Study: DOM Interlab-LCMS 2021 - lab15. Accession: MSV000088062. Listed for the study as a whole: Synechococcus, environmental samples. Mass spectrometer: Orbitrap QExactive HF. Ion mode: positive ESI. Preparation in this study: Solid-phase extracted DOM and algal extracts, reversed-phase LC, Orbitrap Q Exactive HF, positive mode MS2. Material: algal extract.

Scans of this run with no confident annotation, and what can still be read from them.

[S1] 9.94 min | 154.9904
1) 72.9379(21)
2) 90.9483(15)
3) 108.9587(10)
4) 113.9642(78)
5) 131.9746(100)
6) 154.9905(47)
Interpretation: Likely inorganic or metal-containing ion.

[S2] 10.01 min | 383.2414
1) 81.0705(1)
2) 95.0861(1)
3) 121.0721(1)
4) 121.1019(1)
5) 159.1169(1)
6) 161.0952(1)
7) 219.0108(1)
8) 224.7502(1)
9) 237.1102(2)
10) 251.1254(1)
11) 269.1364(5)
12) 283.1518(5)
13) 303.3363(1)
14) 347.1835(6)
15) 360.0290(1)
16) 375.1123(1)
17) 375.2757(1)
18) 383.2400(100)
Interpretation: By mass alone: 159.1169 C12H15+, 121.1019 C9H13+, 95.0861 C7H11+, 81.0705 C6H9+.

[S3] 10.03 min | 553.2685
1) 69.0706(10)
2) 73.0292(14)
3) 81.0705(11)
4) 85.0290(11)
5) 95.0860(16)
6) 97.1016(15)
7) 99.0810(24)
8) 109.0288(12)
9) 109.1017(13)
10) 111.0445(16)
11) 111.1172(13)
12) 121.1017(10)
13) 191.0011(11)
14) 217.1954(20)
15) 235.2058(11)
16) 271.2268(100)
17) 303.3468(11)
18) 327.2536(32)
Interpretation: By mass alone: 121.1017 C9H13+, 111.1172 C8H15+, 111.0445 C6H7O2+, 109.1017 C8H13+, 109.0288 C6H5O2+, 99.0810 C6H11O+, 97.1016 C7H13+, 95.0860 C7H11+, 85.0290 C4H5O2+, 81.0705 C6H9+, 73.0292 C3H5O2+, 69.0706 C5H9+.

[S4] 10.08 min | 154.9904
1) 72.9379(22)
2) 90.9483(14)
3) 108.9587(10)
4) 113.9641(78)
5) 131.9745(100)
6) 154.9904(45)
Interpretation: Likely inorganic or metal-containing ion.

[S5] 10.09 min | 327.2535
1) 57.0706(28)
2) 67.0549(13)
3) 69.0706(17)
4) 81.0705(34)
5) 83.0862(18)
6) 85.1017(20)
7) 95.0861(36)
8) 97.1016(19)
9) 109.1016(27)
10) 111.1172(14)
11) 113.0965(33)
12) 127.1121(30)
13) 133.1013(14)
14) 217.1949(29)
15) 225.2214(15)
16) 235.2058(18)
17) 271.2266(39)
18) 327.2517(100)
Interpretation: By mass alone: 127.1121 C8H15O+, 113.0965 C7H13O+, 111.1172 C8H15+, 109.1016 C8H13+, 97.1016 C7H13+, 95.0861 C7H11+, 85.1017 C6H13+, 83.0862 C6H11+, 81.0705 C6H9+, 69.0706 C5H9+, 67.0549 C5H7+, 57.0706 C4H9+.

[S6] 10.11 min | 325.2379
1) 55.0550(17) (C4H7+)
2) 81.0705(38) (C6H9+)
3) 95.0862(49) (C7H11+)
4) 97.1018(18) (C7H13+)
5) 99.0810(17) (C6H11O+)
6) 109.1017(36) (C8H13+)
7) 113.0964(17) (C7H13O+)
8) 121.1014(30) (C9H13+)
9) 123.1172(18) (C9H15+)
10) 125.0963(30) (C8H13O+)
11) 135.1170(27) (C10H15+)
12) 141.0912(31) (C8H13O2+)
13) 141.1274(33) (C9H17O+)
14) 155.1068(52) (C9H15O2+)
15) 205.1954(20) (C15H25+)
16) 223.2057(37) (C15H27O+)
17) 251.2008(52) (C16H27O2+ loss of C3H6O2)
18) 325.2369(100) (precursor)
Interpretation: Tentatively the lipid MG 16:2;O (C19H34O5, [M+H-H2O]+).

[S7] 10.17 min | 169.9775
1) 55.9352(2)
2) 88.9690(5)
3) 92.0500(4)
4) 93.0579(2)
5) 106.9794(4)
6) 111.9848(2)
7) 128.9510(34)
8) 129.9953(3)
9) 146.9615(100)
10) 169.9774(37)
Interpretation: Likely inorganic or metal-containing ion.

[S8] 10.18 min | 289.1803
1) 88.0763(3)
2) 105.0702(2) (C8H9+)
3) 119.0857(4) (C9H11+)
4) 133.1012(3) (C10H13+)
5) 135.0806(7) (C9H11O+)
6) 147.0804(3) (C10H11O+)
7) 159.0805(3) (C11H11O+)
8) 161.0961(3) (C11H13O+)
9) 163.0755(5) (C10H11O2+)
10) 173.0966(2) (C12H13O+)
11) 177.0911(3) (C11H13O2+)
12) 199.1117(3) (C14H15O+ loss of C4H10O2)
13) 243.1739(3)
14) 243.2514(7)
15) 253.1586(3) (C18H21O+ loss of 2 H2O)
16) 261.1848(2) (C17H25O2+ loss of CO)
17) 271.1691(12)
18) 289.1795(100) (precursor)
Interpretation: Composition C18H25O3+; not identified further.
Structure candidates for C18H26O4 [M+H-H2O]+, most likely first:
- 0.04 CCC1C=CC(=O)C1C=CC(O)CC=CCCCCC(=O)O
- 0.04 11-(2-ethyl-3-oxocyclopenten-1-yl)-9-oxoundec-10-enoic acid, CCC1=C(C=CC(=O)CCCCCCCC(=O)O)CCC1=O
- 0.92 something else

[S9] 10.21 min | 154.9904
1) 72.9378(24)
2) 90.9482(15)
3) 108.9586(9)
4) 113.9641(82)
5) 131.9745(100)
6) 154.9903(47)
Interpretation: Likely inorganic or metal-containing ion.

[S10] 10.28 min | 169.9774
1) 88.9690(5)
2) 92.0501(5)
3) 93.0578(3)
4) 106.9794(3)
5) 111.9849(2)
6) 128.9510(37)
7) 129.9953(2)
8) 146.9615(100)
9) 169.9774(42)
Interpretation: Likely inorganic or metal-containing ion.

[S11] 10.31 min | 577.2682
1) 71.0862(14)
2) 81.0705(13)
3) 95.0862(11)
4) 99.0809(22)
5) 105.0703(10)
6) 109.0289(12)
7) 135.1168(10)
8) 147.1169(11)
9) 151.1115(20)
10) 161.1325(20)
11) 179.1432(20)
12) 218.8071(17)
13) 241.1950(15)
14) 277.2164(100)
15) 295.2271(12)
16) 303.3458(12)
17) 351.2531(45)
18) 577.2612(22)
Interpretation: Formula candidates: C27H45O11S+ (score 0.32, explains 85%). By mass alone: 161.1325 C12H17+, 147.1169 C11H15+, 135.1168 C10H15+, 109.0289 C6H5O2+, 105.0703 C8H9+, 99.0809 C6H11O+, 95.0862 C7H11+, 81.0705 C6H9+, 71.0862 C5H11+.

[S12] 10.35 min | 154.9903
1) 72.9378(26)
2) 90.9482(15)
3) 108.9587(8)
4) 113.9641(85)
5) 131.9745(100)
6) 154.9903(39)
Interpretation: Likely inorganic or metal-containing ion.

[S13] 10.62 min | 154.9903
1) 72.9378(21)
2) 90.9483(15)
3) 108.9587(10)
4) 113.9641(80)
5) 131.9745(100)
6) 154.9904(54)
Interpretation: Likely inorganic or metal-containing ion.

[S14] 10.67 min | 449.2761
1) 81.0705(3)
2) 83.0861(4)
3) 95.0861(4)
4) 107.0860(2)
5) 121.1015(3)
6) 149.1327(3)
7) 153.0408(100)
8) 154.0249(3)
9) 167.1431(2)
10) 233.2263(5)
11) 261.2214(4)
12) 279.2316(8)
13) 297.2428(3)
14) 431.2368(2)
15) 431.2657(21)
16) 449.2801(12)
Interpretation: Formula candidates: C23H37N4O5+ (score 0.64, explains 94%). Top candidate: [M+H]+ of C23H36N4O5. If C23H37N4O5+: main product ions: 431.2657 C23H35N4O4+, 261.2214 C18H29O+, 233.2263 C17H29+, 153.0408 C5H5N4O2+, 83.0861 C6H11+. Neutral losses: H2O to 431.2657.

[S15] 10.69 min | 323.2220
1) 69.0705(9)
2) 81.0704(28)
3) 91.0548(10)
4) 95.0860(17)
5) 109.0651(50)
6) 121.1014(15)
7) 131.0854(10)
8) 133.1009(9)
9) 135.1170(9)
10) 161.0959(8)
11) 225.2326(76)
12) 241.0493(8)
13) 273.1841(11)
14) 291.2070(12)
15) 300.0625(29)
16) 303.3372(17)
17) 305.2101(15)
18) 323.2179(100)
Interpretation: By mass alone: 135.1170 C10H15+, 131.0854 C10H11+, 121.1014 C9H13+, 109.0651 C7H9O+, 95.0860 C7H11+, 91.0548 C7H7+, 81.0704 C6H9+, 69.0705 C5H9+.

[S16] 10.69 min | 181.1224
1) 81.0706(1) (C6H9+)
2) 93.0705(2) (C7H9+ loss of C4H8O2)
3) 95.0861(3) (C7H11+ loss of C4H6O2)
4) 107.0860(6) (C8H11+ loss of C3H6O2)
5) 116.9722(6)
6) 121.0650(1) (C8H9O+ loss of C3H8O)
7) 121.1015(4) (C9H13+ loss of C2H4O2)
8) 123.0808(1) (C8H11O+ loss of C3H6O)
9) 125.0600(2) (C7H9O2+ loss of C4H8)
10) 135.1170(16) (C10H15+ loss of CH2O2)
11) 139.0754(4) (C8H11O2+ loss of C3H6)
12) 139.9879(6)
13) 145.1013(4) (C11H13+ loss of 2 H2O)
14) 148.9619(1)
15) 153.1275(2) (C10H17O+ loss of CO)
16) 157.9650(1)
17) 163.1118(17) (C11H15O+ loss of H2O)
18) 181.1225(100) (precursor)
Interpretation: Likely Dihydroactinidiolide, CC1(C)CCCC2(C)OC(=O)C=C12 (C11H16O2, [M+H]+). Class: Benzofurans.
Structure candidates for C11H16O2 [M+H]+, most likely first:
- 0.82 Dihydroactinidiolide, CC1(C)CCCC2(C)OC(=O)C=C12
- 0.18 something else

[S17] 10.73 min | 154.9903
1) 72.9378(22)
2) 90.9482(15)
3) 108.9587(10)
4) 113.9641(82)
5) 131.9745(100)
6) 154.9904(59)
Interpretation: Likely inorganic or metal-containing ion.

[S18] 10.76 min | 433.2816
1) 83.0863(3)
2) 111.0808(2)
3) 136.0619(9)
4) 137.0459(100) (C5H5N4O+)
5) 303.3366(3)
6) 415.2704(47) (C23H35N4O3+ loss of H2O)
7) 433.2820(19) (precursor)
Interpretation: Ion formula probably C23H37N4O4+.

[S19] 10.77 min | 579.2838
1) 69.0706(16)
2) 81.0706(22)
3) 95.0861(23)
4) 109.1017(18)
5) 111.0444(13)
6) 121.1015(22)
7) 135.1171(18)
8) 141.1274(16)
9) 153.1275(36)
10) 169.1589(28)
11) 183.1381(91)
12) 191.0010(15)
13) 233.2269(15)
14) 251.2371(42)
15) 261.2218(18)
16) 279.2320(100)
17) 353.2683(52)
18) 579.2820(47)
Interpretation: By mass alone: 169.1589 C11H21O+, 135.1171 C10H15+, 121.1015 C9H13+, 111.0444 C6H7O2+, 109.1017 C8H13+, 95.0861 C7H11+, 81.0706 C6H9+, 69.0706 C5H9+.

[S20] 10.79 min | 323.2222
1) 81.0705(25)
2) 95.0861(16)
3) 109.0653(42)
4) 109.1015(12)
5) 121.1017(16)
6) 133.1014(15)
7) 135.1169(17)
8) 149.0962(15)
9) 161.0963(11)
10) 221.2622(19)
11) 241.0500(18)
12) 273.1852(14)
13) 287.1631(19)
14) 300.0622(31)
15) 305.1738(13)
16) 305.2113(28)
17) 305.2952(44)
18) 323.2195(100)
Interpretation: By mass alone: 149.0962 C10H13O+, 135.1169 C10H15+, 133.1014 C10H13+, 121.1017 C9H13+, 109.1015 C8H13+, 109.0653 C7H9O+, 95.0861 C7H11+, 81.0705 C6H9+.

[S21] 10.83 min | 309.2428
1) 67.0549(16) (C5H7+)
2) 69.0705(9) (C5H9+)
3) 79.0548(5) (C6H7+)
4) 81.0705(24) (C6H9+)
5) 83.0861(9) (C6H11+)
6) 93.0706(8) (C7H9+)
7) 95.0861(26) (C7H11+)
8) 97.1016(5) (C7H13+)
9) 107.0859(6) (C8H11+)
10) 109.1016(15) (C8H13+)
11) 119.0856(6) (C9H11+)
12) 133.1012(6) (C10H13+)
13) 135.1169(6) (C10H15+)
14) 147.1171(7) (C11H15+)
15) 217.1948(5)
16) 235.2057(6) (C16H27O+ loss of C3H6O2)
17) 291.1953(18)
18) 309.2420(100) (precursor)
Interpretation: Tentatively the lipid MG 16:2 (C19H34O4, [M+H-H2O]+).

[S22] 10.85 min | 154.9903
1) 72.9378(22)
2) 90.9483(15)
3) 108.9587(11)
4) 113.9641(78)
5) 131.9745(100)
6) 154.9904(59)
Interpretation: Likely inorganic or metal-containing ion.

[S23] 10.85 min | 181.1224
1) 81.0704(1) (C6H9+)
2) 93.0705(2) (C7H9+ loss of C4H8O2)
3) 95.0860(3) (C7H11+ loss of C4H6O2)
4) 107.0859(4) (C8H11+ loss of C3H6O2)
5) 116.9723(9)
6) 121.0651(1) (C8H9O+ loss of C3H8O)
7) 121.1015(4) (C9H13+ loss of C2H4O2)
8) 123.0808(1) (C8H11O+ loss of C3H6O)
9) 125.0600(2) (C7H9O2+ loss of C4H8)
10) 135.1170(16) (C10H15+ loss of CH2O2)
11) 137.1327(1) (C10H17+ loss of CO2)
12) 139.0754(4) (C8H11O2+ loss of C3H6)
13) 139.9880(9)
14) 145.1013(4) (C11H13+ loss of 2 H2O)
15) 148.9618(2)
16) 153.1275(1) (C10H17O+ loss of CO)
17) 163.1118(15) (C11H15O+ loss of H2O)
18) 181.1225(100) (precursor)
Interpretation: Likely Dihydroactinidiolide, CC1(C)CCCC2(C)OC(=O)C=C12 (C11H16O2, [M+H]+).
Structure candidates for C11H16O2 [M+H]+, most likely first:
- 0.81 Dihydroactinidiolide, CC1(C)CCCC2(C)OC(=O)C=C12
- 0.19 something else

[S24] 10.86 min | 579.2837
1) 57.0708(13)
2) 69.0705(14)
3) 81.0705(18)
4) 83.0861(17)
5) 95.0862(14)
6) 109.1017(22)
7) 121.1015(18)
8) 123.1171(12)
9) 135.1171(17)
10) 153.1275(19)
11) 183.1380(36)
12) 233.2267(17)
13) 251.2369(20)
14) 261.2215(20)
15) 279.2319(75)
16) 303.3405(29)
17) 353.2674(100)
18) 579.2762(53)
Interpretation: By mass alone: 153.1275 C10H17O+, 135.1171 C10H15+, 123.1171 C9H15+, 121.1015 C9H13+, 109.1017 C8H13+, 95.0862 C7H11+, 83.0861 C6H11+, 81.0705 C6H9+, 69.0705 C5H9+.

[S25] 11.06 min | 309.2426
1) 67.0550(12) (C5H7+)
2) 69.0706(10) (C5H9+)
3) 81.0705(22) (C6H9+)
4) 83.0862(8) (C6H11+)
5) 93.0704(7) (C7H9+)
6) 95.0861(20) (C7H11+)
7) 107.0860(7) (C8H11+)
8) 109.1017(13) (C8H13+)
9) 119.0860(7) (C9H11+)
10) 121.1015(6) (C9H13+)
11) 123.1171(6) (C9H15+)
12) 133.1013(8) (C10H13+)
13) 135.1172(6) (C10H15+)
14) 147.1172(6) (C11H15+)
15) 217.1953(6) (C16H25+ loss of C3H8O3)
16) 277.2163(15) (C18H29O2+ loss of CH4O)
17) 291.1954(10)
18) 309.2426(100) (precursor)
Interpretation: Tentatively the lipid FA 18:3;O methyl ester (C19H32O3, [M+H]+).
